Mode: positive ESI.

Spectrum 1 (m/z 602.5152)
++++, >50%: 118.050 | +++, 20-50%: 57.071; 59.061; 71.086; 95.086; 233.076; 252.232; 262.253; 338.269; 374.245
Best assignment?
Tentative formulas, best first: C38H68NO4+ (score 0.64, explains 88%). Under C38H68NO4+: assigned ions: 338.269 C20H36NO3+, 262.253 C18H32N+, 252.232 C16H30NO+, 95.086 C7H11+, 71.086 C5H11+, 57.071 C4H9+. tR 9.7 min.

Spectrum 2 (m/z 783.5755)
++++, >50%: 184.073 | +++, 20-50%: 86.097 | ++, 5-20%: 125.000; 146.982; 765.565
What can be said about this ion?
Probably SM 37:1;O2, C42H85N2O6P, as [M+K]+. Another ion of the same compound would help confirm this. Confidence 0.72. tR 8.9 min.
Peak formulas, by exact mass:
  86.097: C5H12N+
  765.565: C42H83KN2O5P+

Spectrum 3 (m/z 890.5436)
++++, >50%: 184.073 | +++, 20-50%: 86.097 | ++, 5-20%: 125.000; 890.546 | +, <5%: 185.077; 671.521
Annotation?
Tentative composition C47H82NNaO11P+. Another ion of the same compound would help confirm this. Confidence 0.59. tR 4.9 min.
Peak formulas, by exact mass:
  86.097: C5H12N+
  890.546: C47H82NNaO11P+ precursor

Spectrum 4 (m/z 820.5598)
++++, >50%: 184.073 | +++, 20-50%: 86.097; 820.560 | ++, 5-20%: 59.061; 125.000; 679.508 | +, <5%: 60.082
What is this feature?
Fragments with one fitting formula: 86.097 C5H12N+, 59.061 C2H7N2+. tR 6.7 min.

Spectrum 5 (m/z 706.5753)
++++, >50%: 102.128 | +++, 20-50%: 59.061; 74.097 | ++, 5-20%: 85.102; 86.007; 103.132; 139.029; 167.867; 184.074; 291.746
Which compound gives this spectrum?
Fragments with one fitting formula: 102.128 C6H16N+, 85.102 C6H13+, 74.097 C4H12N+, 59.061 C2H7N2+. tR 9.9 min.

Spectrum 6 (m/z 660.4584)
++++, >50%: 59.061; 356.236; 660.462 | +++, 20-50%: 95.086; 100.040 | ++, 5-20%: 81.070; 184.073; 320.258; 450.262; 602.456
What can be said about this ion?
Fragments with one fitting formula: 100.040 C4H6NO2+, 95.086 C7H11+, 81.070 C6H9+, 59.061 C2H7N2+. tR 8.5 min.

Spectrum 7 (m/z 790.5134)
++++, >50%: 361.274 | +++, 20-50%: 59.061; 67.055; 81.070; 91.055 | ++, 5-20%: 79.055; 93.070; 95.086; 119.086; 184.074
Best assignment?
Fragments with one fitting formula: 119.086 C9H11+, 95.086 C7H11+, 93.070 C7H9+, 91.055 C7H7+, 81.070 C6H9+, 79.055 C6H7+, 67.055 C5H7+, 59.061 C2H7N2+. tR 8.3 min.

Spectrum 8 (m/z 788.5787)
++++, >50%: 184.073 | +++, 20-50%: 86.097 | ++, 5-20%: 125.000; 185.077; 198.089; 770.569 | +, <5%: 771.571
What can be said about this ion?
Tentative composition C43H83NO9P+. tR 4.4 min.
Peak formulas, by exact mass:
  86.097: C5H12N+
  125.000: C2H6O4P+
  198.089: C6H17NO4P+
  770.569: C43H81NO8P+

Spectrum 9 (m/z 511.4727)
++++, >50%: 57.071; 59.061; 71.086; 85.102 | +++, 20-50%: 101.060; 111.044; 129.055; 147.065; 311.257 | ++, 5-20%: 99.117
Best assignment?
The ion is C32H63O4+. Likely class: Fatty Acyls. Confidence 0.98. tR 9.8 min.
Peak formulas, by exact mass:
  57.071: C4H9+
  71.086: C5H11+
  85.102: C6H13+
  99.117: C7H15+
  101.060: C5H9O2+
  111.044: C6H7O2+
  129.055: C6H9O3+
  147.065: C6H11O4+
  311.257: C19H35O3+

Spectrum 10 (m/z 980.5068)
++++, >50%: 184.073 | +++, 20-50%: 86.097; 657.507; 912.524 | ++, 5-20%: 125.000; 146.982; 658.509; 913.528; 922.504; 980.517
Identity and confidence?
Fragments with one fitting formula: 86.097 C5H12N+. tR 5.6 min.

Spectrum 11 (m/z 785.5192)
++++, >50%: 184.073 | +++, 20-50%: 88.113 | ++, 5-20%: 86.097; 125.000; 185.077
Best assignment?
Fragments with one fitting formula: 88.113 C5H14N+, 86.097 C5H12N+. tR 7.4 min.

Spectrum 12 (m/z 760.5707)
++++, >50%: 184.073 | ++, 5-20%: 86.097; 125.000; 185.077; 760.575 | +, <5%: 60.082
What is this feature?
Tentatively the lipid PC 34:2 (C42H80NO8P, [M+H]+). What was isolated is the M+2 isotope of that ion. Confidence 0.58. tR 7.5 min.

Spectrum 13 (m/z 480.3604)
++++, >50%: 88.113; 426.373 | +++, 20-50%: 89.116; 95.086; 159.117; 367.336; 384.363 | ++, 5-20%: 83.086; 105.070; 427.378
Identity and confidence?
Fragments with one fitting formula: 105.070 C8H9+, 95.086 C7H11+, 88.113 C5H14N+, 83.086 C6H11+. tR 4.0 min.

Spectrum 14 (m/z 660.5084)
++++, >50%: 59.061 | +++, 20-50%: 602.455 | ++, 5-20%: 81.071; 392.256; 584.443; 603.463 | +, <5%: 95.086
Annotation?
Fragments with one fitting formula: 81.071 C6H9+, 59.061 C2H7N2+. tR 9.0 min.

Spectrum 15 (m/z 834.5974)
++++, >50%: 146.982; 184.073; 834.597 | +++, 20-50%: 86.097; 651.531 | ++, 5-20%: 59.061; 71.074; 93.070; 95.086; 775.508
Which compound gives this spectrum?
Likely formula C46H86NO8P ([M+Na]+, ion C46H86NNaO8P+). Likely class: Glycerophospholipids. Confidence 0.83. tR 9.5 min.
Peak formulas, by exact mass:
  86.097: C5H12N+
  93.070: C7H9+
  95.086: C7H11+
  146.982: C2H5NaO4P+
  834.597: C46H86NNaO8P+ precursor

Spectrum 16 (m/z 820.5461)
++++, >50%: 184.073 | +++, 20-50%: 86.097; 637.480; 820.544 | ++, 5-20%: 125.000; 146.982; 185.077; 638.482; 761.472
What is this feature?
Tentative composition C44H80NNaO9P+. Likely class: Glycerophospholipids. Another ion of the same compound would help confirm this. Confidence 0.88. tR 5.3 min.
Peak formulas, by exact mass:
  86.097: C5H12N+
  146.982: C2H5NaO4P+
  761.472: C41H71NaO9P+
  820.544: C44H80NNaO9P+ precursor

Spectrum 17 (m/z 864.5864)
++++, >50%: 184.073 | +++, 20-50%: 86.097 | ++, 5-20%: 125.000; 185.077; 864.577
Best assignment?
Tentative composition C52H83NO7P+. Another ion of the same compound would help confirm this. Confidence 0.65. tR 5.3 min.
Peak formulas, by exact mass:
  86.097: C5H12N+
  125.000: C2H6O4P+

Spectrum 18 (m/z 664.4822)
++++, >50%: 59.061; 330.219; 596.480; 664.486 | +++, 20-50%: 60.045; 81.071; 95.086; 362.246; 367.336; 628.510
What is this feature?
Mass differences fit HCl to 628.510. Fragments with one fitting formula: 95.086 C7H11+, 81.071 C6H9+, 60.045 C2H6NO+, 59.061 C2H7N2+. tR 8.2 min.

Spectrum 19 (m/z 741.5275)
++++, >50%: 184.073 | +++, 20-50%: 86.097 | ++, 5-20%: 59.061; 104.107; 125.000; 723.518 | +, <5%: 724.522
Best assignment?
Mass differences fit H2O to 723.518. Fragments with one fitting formula: 104.107 C5H14NO+, 86.097 C5H12N+, 59.061 C2H7N2+. tR 6.5 min.

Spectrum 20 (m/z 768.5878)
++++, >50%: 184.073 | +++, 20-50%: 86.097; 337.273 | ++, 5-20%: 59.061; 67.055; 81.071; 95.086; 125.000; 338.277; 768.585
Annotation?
Tentative composition C44H83NO7P+. Likely class: Glycerophospholipids. Confidence 0.85. tR 8.4 min.
Peak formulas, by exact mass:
  67.055: C5H7+
  81.071: C6H9+
  86.097: C5H12N+
  95.086: C7H11+
  125.000: C2H6O4P+
  337.273: C21H37O3+
  768.585: C44H83NO7P+ precursor

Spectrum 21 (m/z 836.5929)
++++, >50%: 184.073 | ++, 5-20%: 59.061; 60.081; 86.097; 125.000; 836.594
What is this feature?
Fragments with one fitting formula: 86.097 C5H12N+, 60.081 C3H10N+, 59.061 C2H7N2+. tR 9.8 min.

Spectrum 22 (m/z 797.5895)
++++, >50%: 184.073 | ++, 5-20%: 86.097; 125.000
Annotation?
Tentative composition C45H83NO8P+. tR 8.6 min.

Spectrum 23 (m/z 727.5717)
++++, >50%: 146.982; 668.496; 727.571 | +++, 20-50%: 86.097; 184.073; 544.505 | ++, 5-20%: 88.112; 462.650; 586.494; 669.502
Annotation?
Likely formula C39H81N2O6P ([M+Na]+, ion C39H81N2NaO6P+). Confidence 0.86. tR 7.5 min.
Peak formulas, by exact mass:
  86.097: C5H12N+
  88.112: C5H14N+
  727.571: C39H81N2NaO6P+ precursor

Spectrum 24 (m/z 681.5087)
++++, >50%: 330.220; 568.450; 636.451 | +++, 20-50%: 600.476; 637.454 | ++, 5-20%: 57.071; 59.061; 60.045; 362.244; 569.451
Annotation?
Mass differences fit C2H7N to 636.451. Fragments with one fitting formula: 60.045 C2H6NO+, 59.061 C2H7N2+, 57.071 C4H9+. tR 6.6 min.

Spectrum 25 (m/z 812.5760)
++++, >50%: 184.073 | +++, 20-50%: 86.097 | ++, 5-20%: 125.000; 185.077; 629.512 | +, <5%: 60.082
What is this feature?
Tentative composition C45H83NO9P+. tR 6.7 min.
Peak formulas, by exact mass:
  60.082: C3H10N+
  86.097: C5H12N+
  125.000: C2H6O4P+

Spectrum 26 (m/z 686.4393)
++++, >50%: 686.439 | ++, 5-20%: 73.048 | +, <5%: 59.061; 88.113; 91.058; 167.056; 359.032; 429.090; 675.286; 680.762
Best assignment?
Fragments with one fitting formula: 88.113 C5H14N+, 59.061 C2H7N2+. tR 9.2 min.

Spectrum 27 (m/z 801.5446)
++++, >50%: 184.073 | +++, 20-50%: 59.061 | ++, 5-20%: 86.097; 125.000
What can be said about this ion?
Fragments with one fitting formula: 86.097 C5H12N+, 59.061 C2H7N2+. tR 9.5 min.

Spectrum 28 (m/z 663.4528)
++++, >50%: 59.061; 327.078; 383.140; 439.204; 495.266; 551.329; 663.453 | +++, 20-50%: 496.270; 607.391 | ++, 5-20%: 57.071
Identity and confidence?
Likely Tris(2,4-di-tert-butylphenyl)phosphate, CC(C)(C)c1ccc(OP(=O)(Oc2ccc(C(C)(C)C)cc2C(C)(C)C)Oc2ccc(C(C)(C)C)cc2C(C)(C)C)c(C(C)(C)C)c1 or a close isomer (C42H63O4P, [M+H]+). Likely class: Organic phosphoric acids and derivatives. Confidence 0.80. tR 8.9 min.
Peak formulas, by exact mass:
  57.071: C4H9+
  327.078: C18H16O4P+
  383.140: C22H24O4P+
  439.204: C26H32O4P+
  495.266: C30H40O4P+
  551.329: C34H48O4P+
  607.391: C38H56O4P+
  663.453: C42H64O4P+ precursor
Possible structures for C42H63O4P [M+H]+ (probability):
  Tris(2,4-di-tert-butylphenyl)phosphate, CC(C)(C)c1ccc(OP(=O)(Oc2ccc(C(C)(C)C)cc2C(C)(C)C)Oc2ccc(C(C)(C)C)cc2C(C)(C)C)c(C(C)(C)C)c1 0.32
  something else 0.68

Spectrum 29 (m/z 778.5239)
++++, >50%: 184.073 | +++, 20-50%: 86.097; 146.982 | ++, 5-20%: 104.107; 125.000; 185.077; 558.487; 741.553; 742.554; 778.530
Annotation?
Fragments with one fitting formula: 104.107 C5H14NO+, 86.097 C5H12N+. tR 7.0 min.

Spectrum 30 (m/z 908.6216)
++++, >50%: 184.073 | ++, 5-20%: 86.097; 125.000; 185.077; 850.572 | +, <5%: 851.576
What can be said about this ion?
Tentatively the lipid PC 46:11 (C54H86NO8P, [M+H]+). Confidence 0.65. tR 6.0 min.
Peak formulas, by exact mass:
  86.097: C5H12N+
  125.000: C2H6O4P+
  850.572: C51H81NO7P+

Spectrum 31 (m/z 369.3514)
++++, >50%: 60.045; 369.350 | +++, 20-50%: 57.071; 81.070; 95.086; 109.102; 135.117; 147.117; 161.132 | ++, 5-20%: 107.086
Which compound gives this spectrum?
The ion is C27H45+. Likely class: Steroids and steroid derivatives. Confidence 1.00. tR 7.3 min.
Peak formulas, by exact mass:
  57.071: C4H9+
  81.070: C6H9+
  95.086: C7H11+
  107.086: C8H11+
  109.102: C8H13+
  135.117: C10H15+
  147.117: C11H15+
  161.132: C12H17+
  369.350: C27H45+ precursor

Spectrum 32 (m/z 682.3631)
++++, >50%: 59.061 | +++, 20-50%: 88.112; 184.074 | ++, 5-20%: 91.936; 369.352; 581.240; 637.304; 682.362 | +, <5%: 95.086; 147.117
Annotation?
Fragments with one fitting formula: 88.112 C5H14N+, 59.061 C2H7N2+. tR 4.0 min.

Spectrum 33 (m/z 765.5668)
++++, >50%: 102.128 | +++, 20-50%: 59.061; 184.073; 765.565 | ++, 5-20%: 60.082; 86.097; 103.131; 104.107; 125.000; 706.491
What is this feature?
Fragments with one fitting formula: 104.107 C5H14NO+, 102.128 C6H16N+, 86.097 C5H12N+, 60.082 C3H10N+, 59.061 C2H7N2+. tR 8.9 min.

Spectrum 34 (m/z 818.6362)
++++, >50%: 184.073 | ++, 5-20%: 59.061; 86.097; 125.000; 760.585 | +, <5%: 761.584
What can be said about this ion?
Fragments with one fitting formula: 86.097 C5H12N+, 59.061 C2H7N2+. tR 9.0 min.

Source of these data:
Species: Homo sapiens
Extract: chloroform/methanol (2:1)
Material: plasma
Title: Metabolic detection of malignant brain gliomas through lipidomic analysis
